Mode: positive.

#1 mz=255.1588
195.138 : 100 C12H19O2+ loss of C2H4O2; 232.929 : 19; 109.101 : 17 C8H13+ loss of C6H10O4; 250.938 : 14; 149.133 : 14 C11H17+ loss of C3H6O4; 151.148 : 12 C11H19+ loss of C3H4O4; 176.939 : 12; 57.070 : 11 C4H9+ loss of C10H14O4; 204.933 : 10; 167.143 : 9 C11H19O+ loss of C3H4O3; 84.960 : 9; 139.075 : 8 C8H11O2+ loss of C6H12O2; 137.096 : 7 C9H13O+ loss of C5H10O3; 255.158 : 6 C14H23O4+ precursor; 158.928 : 4; 208.170 : 4; 191.143 : 4; 95.086 : 3; 222.945 : 3; 125.096 : 3; 107.086 : 3; 123.117 : 3; 177.127 : 2; 111.081 : 2; 81.070 : 2; 135.080 : 2; 87.044 : 2
Best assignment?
Likely formula C14H22O4 ([M+H]+, ion C14H23O4+). Confidence 0.89. Elutes at 4.7 min.

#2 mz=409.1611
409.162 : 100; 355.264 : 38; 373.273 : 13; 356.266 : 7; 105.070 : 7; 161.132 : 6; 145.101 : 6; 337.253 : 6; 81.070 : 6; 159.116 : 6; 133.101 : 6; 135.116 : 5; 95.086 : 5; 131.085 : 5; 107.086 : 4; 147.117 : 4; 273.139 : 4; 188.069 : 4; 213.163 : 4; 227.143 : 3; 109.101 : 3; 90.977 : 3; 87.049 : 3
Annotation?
Ion formula probably C22H26NaO6+. Elutes at 4.8 min.

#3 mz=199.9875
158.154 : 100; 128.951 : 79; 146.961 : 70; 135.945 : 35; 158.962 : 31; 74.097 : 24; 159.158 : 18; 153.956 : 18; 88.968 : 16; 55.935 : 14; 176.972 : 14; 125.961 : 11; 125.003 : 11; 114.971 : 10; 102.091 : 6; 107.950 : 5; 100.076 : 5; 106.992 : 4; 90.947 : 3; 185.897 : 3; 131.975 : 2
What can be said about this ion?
Likely iron adduct ion: FeC5H8N2O3+. Confidence 0.93. Elutes at 4.8 min.

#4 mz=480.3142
75.027 : 100 C3H7S+; 480.312 : 34 C27H46NO4S+ precursor; 92.053 : 32 C3H10NS+; 444.290 : 30; 353.249 : 20; 317.225 : 13 C24H29+ loss of C3H17NO4S; 95.086 : 12 C7H11+; 462.302 : 11 C27H44NO3S+ loss of H2O; 335.190 : 11 C19H29NO2S+•; 307.241 : 10; 335.238 : 10 C24H31O+ loss of C3H15NO3S; 426.282 : 10 C27H40NOS+ loss of 3 H2O; 81.070 : 9 C6H9+; 209.132 : 9 C16H17+; 121.101 : 8 C9H13+; 201.163 : 7 C15H21+; 126.022 : 7 C2H8NO3S+; 84.081 : 7 C5H10N+; 470.240 : 6; 183.117 : 6 C14H15+; 118.146 : 6; 111.996 : 5; 101.061 : 5 C5H9O2+; 105.070 : 5 C8H9+
Which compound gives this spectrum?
[M+H]+ of C27H45NO4S; a weak lead is CSCCNC(=O)CCC(C)C1CCC2C3C(=O)CC4CC(O)CCC4(C)C3CC(O)C12C or something close to it. Likely class: Steroids and steroid derivatives. Confidence 0.52. Elutes at 4.8 min.
Structure candidates for C27H45NO4S [M+H]+, most likely first: CSCCNC(=O)CCC(C)C1CCC2C3C(=O)CC4CC(O)CCC4(C)C3CC(O)C12C (32%); not listed (68%)

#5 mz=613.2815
462.268 : 100 C22H40NO9+ loss of C4H9NOS2; 337.252 : 60; 126.022 : 32 C2H8NO3S+; 480.281 : 29; 319.242 : 22; 208.064 : 19 C7H14NO4S+; 209.133 : 18; 463.270 : 16; 227.143 : 15 C16H19O+; 498.287 : 14; 185.132 : 5 C14H17+; 199.148 : 5 C15H19+; 107.085 : 4 C8H11+; 516.297 : 4; 520.501 : 4; 175.035 : 3; 322.915 : 3; 131.141 : 3; 229.860 : 3; 236.864 : 3; 129.054 : 3
Identity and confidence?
[M+NH4]+ of C26H45NO10S2; a weak lead is 3-Sulfocholyltaurine, CC(CCC(=O)NCCS(=O)(=O)O)C1CCC2C3C(O)CC4CC(OS(=O)(=O)O)CCC4(C)C3CC(O)C12C or something close to it. Likely class: Steroids and steroid derivatives. Confidence 0.52. Elutes at 4.7 min.
Structure candidates for C26H45NO10S2 [M+NH4]+, most likely first: 3-Sulfocholyltaurine, CC(CCC(=O)NCCS(=O)(=O)O)C1CCC2C3C(O)CC4CC(OS(=O)(=O)O)CCC4(C)C3CC(O)C12C (28%); CC(CCC(=O)NCCS(=O)(=O)O)C1CCC2C3C(OS(=O)(=O)O)CC4CC(O)CCC4(C)C3CC(O)C12C (14%); CC(CCC(=O)NCCS(=O)(=O)O)C1CCC2C3C(O)CC4CC(O)CCC4(C)C3CC(OS(=O)(=O)O)C12C (in silico) (3%); not listed (55%)

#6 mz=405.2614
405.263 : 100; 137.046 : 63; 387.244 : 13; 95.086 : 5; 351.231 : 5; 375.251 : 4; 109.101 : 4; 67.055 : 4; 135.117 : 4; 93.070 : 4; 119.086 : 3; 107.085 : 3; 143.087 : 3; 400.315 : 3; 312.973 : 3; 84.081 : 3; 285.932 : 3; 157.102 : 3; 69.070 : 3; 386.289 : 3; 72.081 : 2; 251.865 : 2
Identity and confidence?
Ion formula probably C24H37O5+. A better scan would help confirm this. Elutes at 4.7 min.

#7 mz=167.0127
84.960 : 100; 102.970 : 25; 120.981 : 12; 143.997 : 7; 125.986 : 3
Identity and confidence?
Likely inorganic or metal-containing ion. Confidence 0.80. Elutes at 4.8 min.

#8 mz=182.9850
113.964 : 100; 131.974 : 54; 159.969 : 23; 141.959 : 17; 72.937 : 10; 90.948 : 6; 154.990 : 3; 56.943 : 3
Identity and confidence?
Likely inorganic or metal-containing ion. Confidence 0.80. Elutes at 4.8 min.
